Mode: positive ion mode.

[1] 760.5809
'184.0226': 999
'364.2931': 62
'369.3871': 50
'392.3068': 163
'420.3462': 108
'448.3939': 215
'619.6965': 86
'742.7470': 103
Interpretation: Tentative composition C42H83NO8P+. A better scan would help confirm this. tR 3917 s.

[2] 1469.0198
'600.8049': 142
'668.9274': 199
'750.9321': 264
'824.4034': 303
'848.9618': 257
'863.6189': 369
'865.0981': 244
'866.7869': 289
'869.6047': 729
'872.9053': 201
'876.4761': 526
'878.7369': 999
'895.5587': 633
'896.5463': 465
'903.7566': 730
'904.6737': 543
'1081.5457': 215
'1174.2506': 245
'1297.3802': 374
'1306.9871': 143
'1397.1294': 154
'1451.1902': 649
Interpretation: Tentative composition C81H148NO17P2+. A better scan would help confirm this. Much of the strong signal is not assigned to this ion. tR 3925 s.

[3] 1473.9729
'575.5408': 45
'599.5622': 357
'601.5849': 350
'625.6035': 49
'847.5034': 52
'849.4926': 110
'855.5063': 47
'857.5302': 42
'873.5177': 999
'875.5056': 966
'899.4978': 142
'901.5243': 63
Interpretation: Tentative composition C81H144NaO17P2+. This ion alone may not settle the call. Much of the strong signal is not assigned to this ion. tR 3927 s.

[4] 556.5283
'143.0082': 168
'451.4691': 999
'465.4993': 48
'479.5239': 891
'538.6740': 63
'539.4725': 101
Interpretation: Tentative composition C34H70NO4+. A better scan would help confirm this. tR 3928 s.

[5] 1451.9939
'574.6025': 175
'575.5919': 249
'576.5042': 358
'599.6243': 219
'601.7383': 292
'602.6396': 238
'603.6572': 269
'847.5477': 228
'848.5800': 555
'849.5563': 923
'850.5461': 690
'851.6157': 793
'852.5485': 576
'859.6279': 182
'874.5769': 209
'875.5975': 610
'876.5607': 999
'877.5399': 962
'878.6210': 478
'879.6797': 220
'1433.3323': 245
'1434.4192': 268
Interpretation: Tentative composition C81H145O17P2+. This ion alone may not settle the call. Much of the strong signal is not assigned to this ion. tR 3930 s.

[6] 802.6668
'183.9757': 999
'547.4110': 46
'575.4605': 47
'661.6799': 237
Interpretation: Ion formula C46H93NO7P+; adduct and structure open. A better scan would help confirm this. tR 3931 s.

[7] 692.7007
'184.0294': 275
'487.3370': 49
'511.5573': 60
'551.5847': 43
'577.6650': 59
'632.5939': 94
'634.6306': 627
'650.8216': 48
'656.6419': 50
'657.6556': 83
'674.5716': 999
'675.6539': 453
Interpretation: Reads as inorganic or metal-containing ion. tR 3932 s.

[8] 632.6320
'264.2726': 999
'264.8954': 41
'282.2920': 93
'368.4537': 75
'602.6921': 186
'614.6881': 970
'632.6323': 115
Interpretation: Reads as inorganic or metal-containing ion. A better scan would help confirm this. tR 3933 s.

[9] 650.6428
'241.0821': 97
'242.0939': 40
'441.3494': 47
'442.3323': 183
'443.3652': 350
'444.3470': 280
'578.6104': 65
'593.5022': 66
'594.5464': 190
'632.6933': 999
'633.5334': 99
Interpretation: Tentative composition C42H84NO3+. A better scan would help confirm this. tR 3939 s.

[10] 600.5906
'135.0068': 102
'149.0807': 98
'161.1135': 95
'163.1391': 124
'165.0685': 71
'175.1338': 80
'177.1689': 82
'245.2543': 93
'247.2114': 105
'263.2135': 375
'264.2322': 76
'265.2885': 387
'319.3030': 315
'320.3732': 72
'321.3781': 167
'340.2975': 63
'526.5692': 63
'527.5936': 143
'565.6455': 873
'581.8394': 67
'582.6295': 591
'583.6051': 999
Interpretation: Tentative composition C37H78NO4+. tR 3939 s.

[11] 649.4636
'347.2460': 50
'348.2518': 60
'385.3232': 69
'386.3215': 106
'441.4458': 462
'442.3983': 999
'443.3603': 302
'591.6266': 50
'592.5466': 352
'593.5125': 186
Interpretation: Tentative composition C42H64O3P+. The selected precursor is its M+2 isotope peak. tR 3941 s.

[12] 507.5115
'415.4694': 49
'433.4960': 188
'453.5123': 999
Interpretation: Tentative composition C34H67O2+. A better scan would help confirm this. Much of the strong signal is not assigned to this ion. tR 3950 s.

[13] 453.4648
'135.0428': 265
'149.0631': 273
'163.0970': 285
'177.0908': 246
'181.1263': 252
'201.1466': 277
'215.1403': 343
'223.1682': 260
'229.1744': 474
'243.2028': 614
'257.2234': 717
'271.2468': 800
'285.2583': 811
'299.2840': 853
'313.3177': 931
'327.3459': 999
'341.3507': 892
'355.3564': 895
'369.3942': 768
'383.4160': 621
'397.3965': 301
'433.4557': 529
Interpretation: Tentative composition C30H61O2+. Much of the strong signal is not assigned to this ion. tR 3950 s.

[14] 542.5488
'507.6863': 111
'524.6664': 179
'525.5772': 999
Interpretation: Tentative composition C34H72NO3+. A better scan would help confirm this. Much of the strong signal is not assigned to this ion. tR 3951 s.

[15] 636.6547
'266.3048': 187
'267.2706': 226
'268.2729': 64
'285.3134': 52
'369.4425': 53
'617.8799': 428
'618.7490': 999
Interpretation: Reads as inorganic or metal-containing ion. tR 3955 s.

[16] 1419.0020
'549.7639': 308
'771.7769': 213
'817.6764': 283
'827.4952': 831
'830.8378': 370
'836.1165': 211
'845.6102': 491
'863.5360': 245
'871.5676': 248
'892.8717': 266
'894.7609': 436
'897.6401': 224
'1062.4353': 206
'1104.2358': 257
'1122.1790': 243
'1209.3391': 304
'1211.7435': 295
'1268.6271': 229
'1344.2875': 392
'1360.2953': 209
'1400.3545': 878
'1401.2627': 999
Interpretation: Tentative composition C77H146NO17P2+. A better scan would help confirm this. Much of the strong signal is not assigned to this ion. tR 3963 s.

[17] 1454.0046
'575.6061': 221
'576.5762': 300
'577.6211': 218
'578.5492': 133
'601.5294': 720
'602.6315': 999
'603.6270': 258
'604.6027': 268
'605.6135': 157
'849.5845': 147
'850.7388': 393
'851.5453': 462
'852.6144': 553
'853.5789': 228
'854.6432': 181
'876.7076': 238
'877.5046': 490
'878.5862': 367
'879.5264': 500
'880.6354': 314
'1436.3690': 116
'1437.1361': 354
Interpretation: Tentative composition C81H147O17P2+. This ion alone may not settle the call. Much of the strong signal is not assigned to this ion. tR 3964 s.

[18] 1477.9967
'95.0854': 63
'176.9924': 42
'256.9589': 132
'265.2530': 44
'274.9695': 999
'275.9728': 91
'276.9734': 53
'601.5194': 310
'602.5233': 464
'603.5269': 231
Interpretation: A weak lead: CL 72:5, C81H148O17P2, [M+Na]+. tR 3968 s.
Peaks: 95.0854 C7H11+; 176.9924 C3H7NaO5P+; 256.9589 C3H8NaO8P2+; 265.2530 C18H33O+; 274.9695 C3H10NaO9P2+

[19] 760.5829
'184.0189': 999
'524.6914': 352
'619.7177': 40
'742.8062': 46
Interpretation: Ion formula C42H83NO8P+; adduct and structure open. A better scan would help confirm this. Much of the strong signal is not assigned to this ion. tR 3982 s.

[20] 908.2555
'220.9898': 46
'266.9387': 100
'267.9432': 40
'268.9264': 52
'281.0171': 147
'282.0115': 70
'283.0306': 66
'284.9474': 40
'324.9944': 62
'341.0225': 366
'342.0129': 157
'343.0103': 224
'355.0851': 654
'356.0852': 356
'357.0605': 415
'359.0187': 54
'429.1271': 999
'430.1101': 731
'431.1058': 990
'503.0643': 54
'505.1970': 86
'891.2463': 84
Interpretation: Reads as siloxane background ion. A better scan would help confirm this. tR 3986 s.

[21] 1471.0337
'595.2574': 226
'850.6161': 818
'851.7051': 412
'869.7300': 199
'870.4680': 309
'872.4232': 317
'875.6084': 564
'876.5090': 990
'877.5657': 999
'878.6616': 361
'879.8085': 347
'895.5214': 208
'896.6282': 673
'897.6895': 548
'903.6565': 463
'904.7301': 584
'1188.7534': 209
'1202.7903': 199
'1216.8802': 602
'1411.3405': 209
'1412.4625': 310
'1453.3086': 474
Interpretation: Tentative composition C81H150NO17P2+. Much of the strong signal is not assigned to this ion. tR 3986 s.

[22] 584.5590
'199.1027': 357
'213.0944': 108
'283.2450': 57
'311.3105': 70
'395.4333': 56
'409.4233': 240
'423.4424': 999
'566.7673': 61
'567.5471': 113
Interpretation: Ion formula C36H74NO4+; adduct and structure open. A better scan would help confirm this. tR 3997 s.

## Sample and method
Species: Homo sapiens
Instrument: LTQ Orbitrap Velos
Sample: treatment: MERS-CoV delta4b mutant infection; method: lipidomics, positive mode; time: 3 hours; material: Calu-3 2B4 cells
Title: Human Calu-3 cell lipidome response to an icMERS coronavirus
